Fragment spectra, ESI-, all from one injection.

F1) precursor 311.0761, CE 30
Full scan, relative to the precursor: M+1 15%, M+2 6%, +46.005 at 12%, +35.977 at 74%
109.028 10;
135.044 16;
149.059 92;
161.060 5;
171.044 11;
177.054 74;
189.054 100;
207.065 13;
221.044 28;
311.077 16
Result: C14H15O8-; most likely C14H16O8 as [M-H]-. No structure assigned. Confidence 0.75. RT = 3.6 min.
Annotated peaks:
- 311.077: C14H15O8- precursor
- 221.044: C11H9O5- (C3H6O3 lost)
- 207.065: C11H11O4-
- 189.054: C11H9O3-
- 177.054: C10H9O3-
- 171.044: C11H7O2-
- 161.060: C10H9O2-
- 149.059: C9H9O2-
- 135.044: C8H7O2-
- 109.028: C6H5O2-

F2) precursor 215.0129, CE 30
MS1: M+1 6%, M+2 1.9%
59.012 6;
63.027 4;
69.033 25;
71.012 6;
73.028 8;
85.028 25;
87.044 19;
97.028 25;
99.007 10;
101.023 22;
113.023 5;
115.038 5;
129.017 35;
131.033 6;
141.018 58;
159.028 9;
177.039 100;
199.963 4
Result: Low-mass fragments fit 73.028 C3H5O2-, 71.012 C3H3O2-, 59.012 C2H3O2-. Formula: undetermined. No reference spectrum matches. RT = 3.5 min

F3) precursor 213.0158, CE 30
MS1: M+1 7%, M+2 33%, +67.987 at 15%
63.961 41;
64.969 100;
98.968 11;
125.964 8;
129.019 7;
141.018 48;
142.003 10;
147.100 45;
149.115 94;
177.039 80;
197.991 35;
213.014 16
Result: The ion is C6H10ClO6-. A better scan would help confirm this. RT = 3.6 min

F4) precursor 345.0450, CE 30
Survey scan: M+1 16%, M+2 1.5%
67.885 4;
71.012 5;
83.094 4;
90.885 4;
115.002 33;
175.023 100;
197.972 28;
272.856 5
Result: Low-mass fragments fit 115.002 C4H3O4-, 71.012 C3H3O2-. Formula candidates: C12H14N2O8P-, score 0.19. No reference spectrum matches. RT = 3.6 min

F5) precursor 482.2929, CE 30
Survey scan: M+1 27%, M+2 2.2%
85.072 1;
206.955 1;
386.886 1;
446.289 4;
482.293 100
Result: Tentative composition C26H44NO5S-. RT = 3.7 min

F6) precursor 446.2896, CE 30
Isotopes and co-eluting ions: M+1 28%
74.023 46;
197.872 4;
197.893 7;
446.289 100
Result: Tentative composition C26H40NO5-. Class: Steroids and steroid derivatives. Confidence 0.59. RT = 3.6 min.
Structure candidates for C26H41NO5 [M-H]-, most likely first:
- CC(CCC(=O)NCC(=O)O)C1CCC2C3CCC4CC(O)CCC4(C)C3CC(=O)C12C (in silico) 9%
- 7-oxo-glycolithocholate, CC(CCC(=O)NCC(=O)O)C1CCC2C3C(=O)CC4CC(O)CCC4(C)C3CCC12C 8%
- none of these 83%
Annotated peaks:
- 446.289: C26H40NO5- precursor
- 74.023: C2H4NO2-

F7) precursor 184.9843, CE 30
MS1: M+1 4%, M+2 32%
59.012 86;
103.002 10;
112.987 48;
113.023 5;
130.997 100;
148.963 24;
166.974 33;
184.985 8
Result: Mass differences fit H2O to 166.974, 2 H2O to 148.963. Low-mass fragments fit 103.002 C3H3O4-, 59.012 C2H3O2-. Formula candidates: C4H6ClO6-, score 0.37. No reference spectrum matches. RT = 3.6 min

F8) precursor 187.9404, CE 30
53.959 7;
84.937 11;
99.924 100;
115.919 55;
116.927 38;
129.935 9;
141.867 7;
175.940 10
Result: Likely inorganic or metal-containing ion. Confidence 0.80. RT = 3.6 min

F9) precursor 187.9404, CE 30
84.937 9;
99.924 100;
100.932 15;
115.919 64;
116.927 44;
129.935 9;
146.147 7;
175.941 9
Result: Likely inorganic or metal-containing ion. Confidence 0.80. RT = 3.7 min

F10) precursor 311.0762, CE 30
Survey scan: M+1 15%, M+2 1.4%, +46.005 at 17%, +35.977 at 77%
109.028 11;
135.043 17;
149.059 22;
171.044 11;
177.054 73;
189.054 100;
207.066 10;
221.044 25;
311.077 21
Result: C14H15O8-; most likely C14H16O8 as [M-H]-. No structure assigned. Confidence 0.76. RT = 3.6 min.
Annotated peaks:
- 311.077: C14H15O8- precursor
- 221.044: C11H9O5- (C3H6O3 lost)
- 207.066: C11H11O4-
- 189.054: C11H9O3-
- 177.054: C10H9O3-
- 171.044: C11H7O2-
- 149.059: C9H9O2-
- 135.043: C8H7O2-
- 109.028: C6H5O2-

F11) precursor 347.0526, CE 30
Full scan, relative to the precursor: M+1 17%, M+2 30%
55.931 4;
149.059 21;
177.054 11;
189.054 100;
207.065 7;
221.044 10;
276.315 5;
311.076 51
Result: Tentative composition C14H16ClO8-. Confidence 0.69. RT = 3.5 min.
Annotated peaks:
- 311.076: C14H15O8- (HCl lost)
- 221.044: C11H9O5-
- 207.065: C11H11O4-
- 189.054: C11H9O3-
- 177.054: C10H9O3-
- 149.059: C9H9O2-

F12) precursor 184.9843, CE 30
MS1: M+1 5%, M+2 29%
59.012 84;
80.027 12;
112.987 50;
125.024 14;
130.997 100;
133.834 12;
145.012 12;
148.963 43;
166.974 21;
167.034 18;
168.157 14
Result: Mass differences fit H2O to 166.974, 2 H2O to 148.963. Low-mass fragments fit 59.012 C2H3O2-. Formula candidates: C4H6ClO6-, score 0.13. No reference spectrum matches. RT = 3.5 min

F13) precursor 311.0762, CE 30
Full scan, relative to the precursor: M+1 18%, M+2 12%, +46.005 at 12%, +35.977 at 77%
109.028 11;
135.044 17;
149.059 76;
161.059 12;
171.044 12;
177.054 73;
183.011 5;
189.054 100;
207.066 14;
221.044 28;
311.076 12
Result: C14H15O8-; most likely C14H16O8 as [M-H]-. No structure assigned. Confidence 0.76. RT = 3.5 min.
Annotated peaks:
- 311.076: C14H15O8- precursor
- 221.044: C11H9O5- (C3H6O3 lost)
- 207.066: C11H11O4-
- 189.054: C11H9O3-
- 183.011: C4H7O8-
- 177.054: C10H9O3-
- 171.044: C11H7O2-
- 161.059: C10H9O2-
- 149.059: C9H9O2-
- 135.044: C8H7O2-
- 109.028: C6H5O2-

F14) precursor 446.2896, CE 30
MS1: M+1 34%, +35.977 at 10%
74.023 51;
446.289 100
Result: Tentative composition C26H40NO5-. Confidence 0.53. RT = 3.5 min.
Structure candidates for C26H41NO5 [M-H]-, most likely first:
- CC(CCC(=O)NCC(=O)O)C1CCC2C3CCC4CC(O)CCC4(C)C3CC(=O)C12C (in silico) 9%
- 7-oxo-glycolithocholate, CC(CCC(=O)NCC(=O)O)C1CCC2C3C(=O)CC4CC(O)CCC4(C)C3CCC12C 6%
- none of these 85%
Annotated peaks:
- 446.289: C26H40NO5- precursor
- 74.023: C2H4NO2-

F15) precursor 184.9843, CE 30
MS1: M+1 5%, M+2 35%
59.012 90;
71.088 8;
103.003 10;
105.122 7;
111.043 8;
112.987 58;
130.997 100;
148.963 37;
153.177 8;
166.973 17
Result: Mass differences fit H2O to 166.973, 2 H2O to 148.963. Low-mass fragments fit 103.003 C3H3O4-, 59.012 C2H3O2-. Formula candidates: C4H6ClO6-, score 0.31. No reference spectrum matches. RT = 3.7 min

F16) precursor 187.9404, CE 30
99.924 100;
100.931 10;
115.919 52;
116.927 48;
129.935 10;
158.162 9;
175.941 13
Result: Likely inorganic or metal-containing ion. Confidence 0.80. RT = 3.6 min

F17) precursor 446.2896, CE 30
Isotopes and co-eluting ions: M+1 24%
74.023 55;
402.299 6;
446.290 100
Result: C26H40NO5-; most likely C26H41NO5 as [M-H]-. No structure assigned. Class: Steroids and steroid derivatives. Confidence 0.84. RT = 3.7 min.
Structure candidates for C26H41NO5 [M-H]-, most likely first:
- 7-oxo-glycolithocholate, CC(CCC(=O)NCC(=O)O)C1CCC2C3C(=O)CC4CC(O)CCC4(C)C3CCC12C 16%
- CC(CCC(=O)NCC(=O)O)C1CCC2C3C(O)CC4CC(=O)CCC4(C)C3CCC12C (in silico) 8%
- CC(CCC(=O)NCC(=O)O)C1CCC2C3CCC4CC(O)CCC4(C)C3CC(=O)C12C (in silico) 3%
- none of these 73%
Annotated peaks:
- 446.290: C26H40NO5- precursor
- 402.299: C25H40NO3- (CO2 lost)
- 74.023: C2H4NO2-

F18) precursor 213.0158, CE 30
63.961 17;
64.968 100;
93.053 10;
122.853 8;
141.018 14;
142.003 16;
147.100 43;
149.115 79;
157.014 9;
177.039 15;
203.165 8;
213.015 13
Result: The ion is C6H10ClO6-. A better scan would help confirm this. The spectrum may be mixed. RT = 3.7 min

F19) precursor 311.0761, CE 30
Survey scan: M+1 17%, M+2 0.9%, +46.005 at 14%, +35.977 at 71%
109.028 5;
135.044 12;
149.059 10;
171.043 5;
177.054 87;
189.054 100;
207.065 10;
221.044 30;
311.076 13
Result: C14H15O8-; most likely C14H16O8 as [M-H]-. No structure assigned. Confidence 0.76. RT = 3.7 min.
Annotated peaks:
- 311.076: C14H15O8- precursor
- 221.044: C11H9O5- (C3H6O3 lost)
- 207.065: C11H11O4-
- 189.054: C11H9O3-
- 177.054: C10H9O3-
- 171.043: C11H7O2-
- 149.059: C9H9O2-
- 135.044: C8H7O2-
- 109.028: C6H5O2-

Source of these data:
Organism or sample type: Homo sapiens
Instrument: Thermo Q Exactive Plus Orbitrap
Run details: method: HILIC, negative mode; time: time point 5; material: jejunum lumen supernatant; factor: Time point 5
Study: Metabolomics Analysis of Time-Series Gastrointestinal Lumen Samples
